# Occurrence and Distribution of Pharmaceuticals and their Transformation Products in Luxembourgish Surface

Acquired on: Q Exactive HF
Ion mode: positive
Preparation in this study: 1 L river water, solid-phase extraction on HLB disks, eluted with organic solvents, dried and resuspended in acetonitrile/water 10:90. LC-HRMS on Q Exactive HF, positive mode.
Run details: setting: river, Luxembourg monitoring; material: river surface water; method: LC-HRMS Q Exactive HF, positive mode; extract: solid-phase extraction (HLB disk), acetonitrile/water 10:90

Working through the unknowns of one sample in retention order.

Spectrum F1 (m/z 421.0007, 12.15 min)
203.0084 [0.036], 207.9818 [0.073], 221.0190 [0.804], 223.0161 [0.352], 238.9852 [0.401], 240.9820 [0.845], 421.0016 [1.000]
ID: Tentatively Sucralose, OCC1OC(OC2(CCl)OC(CCl)C(O)C2O)C(O)C(O)C1Cl or a related isomer (C12H19Cl3O8, [M+Na]+). What was isolated is the M+2 isotope of that ion.

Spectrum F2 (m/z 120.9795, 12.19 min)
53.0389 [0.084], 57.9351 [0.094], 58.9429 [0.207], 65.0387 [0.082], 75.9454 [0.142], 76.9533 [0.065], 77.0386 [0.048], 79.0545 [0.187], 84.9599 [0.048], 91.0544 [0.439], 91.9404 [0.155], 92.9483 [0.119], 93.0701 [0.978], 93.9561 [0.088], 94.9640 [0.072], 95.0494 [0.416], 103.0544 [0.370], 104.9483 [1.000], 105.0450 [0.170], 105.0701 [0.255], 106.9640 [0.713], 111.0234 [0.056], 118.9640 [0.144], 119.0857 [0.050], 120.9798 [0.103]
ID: Reads as nickel adduct ion (NiC2H7O2+).

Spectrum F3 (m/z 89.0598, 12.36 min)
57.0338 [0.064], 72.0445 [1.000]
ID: Ion formula probably C4H9O2+. Some main peaks are unassigned, so the spectrum may be mixed.

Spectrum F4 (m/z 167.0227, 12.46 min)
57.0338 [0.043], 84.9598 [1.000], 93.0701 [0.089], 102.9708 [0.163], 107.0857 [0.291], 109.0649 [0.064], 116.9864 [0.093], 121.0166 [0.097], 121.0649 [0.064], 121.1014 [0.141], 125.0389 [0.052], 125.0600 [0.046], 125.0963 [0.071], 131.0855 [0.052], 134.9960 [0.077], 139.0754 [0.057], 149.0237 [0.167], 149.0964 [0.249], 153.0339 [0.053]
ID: No formula scored well. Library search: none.

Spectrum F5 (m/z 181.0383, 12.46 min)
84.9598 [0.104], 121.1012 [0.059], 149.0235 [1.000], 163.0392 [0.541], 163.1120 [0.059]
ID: Reads as calcium adduct ion (CaC4H13O5+).

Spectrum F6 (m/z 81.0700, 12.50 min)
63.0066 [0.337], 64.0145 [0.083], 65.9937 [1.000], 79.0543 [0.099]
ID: Ion formula C6H9+; adduct and structure open. Possibly formed in the source.

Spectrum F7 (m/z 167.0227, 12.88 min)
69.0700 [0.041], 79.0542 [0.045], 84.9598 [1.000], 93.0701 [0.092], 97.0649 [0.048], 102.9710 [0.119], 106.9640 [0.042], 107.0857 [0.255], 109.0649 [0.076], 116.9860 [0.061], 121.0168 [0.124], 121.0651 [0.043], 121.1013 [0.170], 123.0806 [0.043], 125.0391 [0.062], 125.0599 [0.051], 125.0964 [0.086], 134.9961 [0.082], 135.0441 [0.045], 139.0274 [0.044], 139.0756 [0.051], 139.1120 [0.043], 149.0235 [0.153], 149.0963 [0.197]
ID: Mass differences fit CH2O2 to 121.0168. No formula scored well. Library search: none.

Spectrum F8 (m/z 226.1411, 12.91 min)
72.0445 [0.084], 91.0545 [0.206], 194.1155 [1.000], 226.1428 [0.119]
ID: Mass differences fit CH4O to 194.1155. Low-mass fragments fit 72.0445 C3H6NO+. No formula scored well. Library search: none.

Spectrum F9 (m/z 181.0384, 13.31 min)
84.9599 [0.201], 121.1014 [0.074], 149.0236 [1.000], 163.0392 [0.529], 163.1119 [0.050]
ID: Reads as calcium adduct ion (CaC4H13O5+).

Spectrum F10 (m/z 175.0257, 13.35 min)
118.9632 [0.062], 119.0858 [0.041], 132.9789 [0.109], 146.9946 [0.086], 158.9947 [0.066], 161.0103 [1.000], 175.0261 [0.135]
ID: Reads as calcium adduct ion (CaC3H12O4Na+).

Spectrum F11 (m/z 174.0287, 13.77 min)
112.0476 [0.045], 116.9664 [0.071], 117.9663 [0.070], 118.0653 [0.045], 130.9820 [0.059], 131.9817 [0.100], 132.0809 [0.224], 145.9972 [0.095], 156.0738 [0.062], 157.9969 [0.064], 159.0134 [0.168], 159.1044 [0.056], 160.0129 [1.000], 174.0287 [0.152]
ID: Mass differences fit C3H6 to 131.9817. No formula scored well. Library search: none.

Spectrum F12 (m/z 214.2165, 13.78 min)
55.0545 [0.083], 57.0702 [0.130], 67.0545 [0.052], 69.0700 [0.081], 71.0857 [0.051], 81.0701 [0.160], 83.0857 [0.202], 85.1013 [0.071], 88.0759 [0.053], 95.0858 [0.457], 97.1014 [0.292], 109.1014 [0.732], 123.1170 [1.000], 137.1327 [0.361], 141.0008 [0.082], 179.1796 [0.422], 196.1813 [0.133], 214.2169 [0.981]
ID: Ion formula C13H28NO+; adduct and structure open.
Peaks: 55.0545 C4H7+; 57.0702 C4H9+; 67.0545 C5H7+; 69.0700 C5H9+; 71.0857 C5H11+; 81.0701 C6H9+; 83.0857 C6H11+; 85.1013 C6H13+; 88.0759 C4H10NO+; 95.0858 C7H11+; 97.1014 C7H13+; 109.1014 C8H13+; 137.1327 C10H17+ (C3H11NO lost); 179.1796 C13H23+ (H2O + NH3 lost); 214.2169 C13H28NO+ (precursor)

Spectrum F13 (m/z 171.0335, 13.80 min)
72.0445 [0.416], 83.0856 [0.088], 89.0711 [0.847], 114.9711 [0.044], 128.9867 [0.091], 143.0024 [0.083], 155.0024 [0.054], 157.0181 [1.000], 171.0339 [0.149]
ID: Reads as calcium adduct ion (CaC7H10NNa+).

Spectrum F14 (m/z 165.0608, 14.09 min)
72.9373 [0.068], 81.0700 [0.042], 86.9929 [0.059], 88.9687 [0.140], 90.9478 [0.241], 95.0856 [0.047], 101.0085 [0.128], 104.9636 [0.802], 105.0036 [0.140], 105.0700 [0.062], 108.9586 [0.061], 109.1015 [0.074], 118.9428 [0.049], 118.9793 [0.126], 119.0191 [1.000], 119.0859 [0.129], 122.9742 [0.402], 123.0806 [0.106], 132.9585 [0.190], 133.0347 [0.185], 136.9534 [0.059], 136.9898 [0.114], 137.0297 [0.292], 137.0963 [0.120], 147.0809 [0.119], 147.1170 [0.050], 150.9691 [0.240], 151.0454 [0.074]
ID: Reads as magnesium adduct ion (MgC4H13O5+).

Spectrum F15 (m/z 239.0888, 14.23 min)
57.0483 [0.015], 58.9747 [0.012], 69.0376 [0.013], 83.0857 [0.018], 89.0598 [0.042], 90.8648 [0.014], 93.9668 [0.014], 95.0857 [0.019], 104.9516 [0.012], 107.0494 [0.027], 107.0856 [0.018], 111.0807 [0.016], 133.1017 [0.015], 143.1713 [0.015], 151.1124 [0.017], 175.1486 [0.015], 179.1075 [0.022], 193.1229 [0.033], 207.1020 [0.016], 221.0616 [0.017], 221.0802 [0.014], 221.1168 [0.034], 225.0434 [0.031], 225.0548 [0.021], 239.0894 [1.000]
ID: Ion formula probably C10H16NaO5+. Another ion of the same compound would help confirm this.
